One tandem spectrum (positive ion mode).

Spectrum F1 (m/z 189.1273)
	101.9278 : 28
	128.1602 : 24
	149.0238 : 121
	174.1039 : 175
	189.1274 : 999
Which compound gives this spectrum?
Ion C13H17O+, likely [M+H]+ of C13H16O; structure open. Estimated probability 0.81. Retention 6.2 min.
Fragment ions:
- m/z 189.1274 C13H17O+ (precursor)
- m/z 174.1039 C12H14O+•
Candidates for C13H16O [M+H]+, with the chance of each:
- 2,3,4,5,7-pentamethyl-1-benzofuran, Cc1cc(C)c2oc(C)c(C)c2c1C, p=0.27
- 4-cyclopentylidene-2,6-dimethylcyclohexa-2,5-dien-1-one, CC1=CC(=C2CCCC2)C=C(C)C1=O, p=0.12
- 5,6,7,8-tetramethyl-4H-chromene, Cc1c(C)c(C)c2c(c1C)CC=CO2, p=0.11
- not listed, p=0.50

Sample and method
Source: Rattus norvegicus
Acquired on: Q Exactive
Preparation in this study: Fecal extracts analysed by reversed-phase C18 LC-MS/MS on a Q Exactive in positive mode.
Material: feces
Setting: normal light-dark cycle
Treatment: prebiotic diet
Dataset: ONR Primary - Rat - fecal
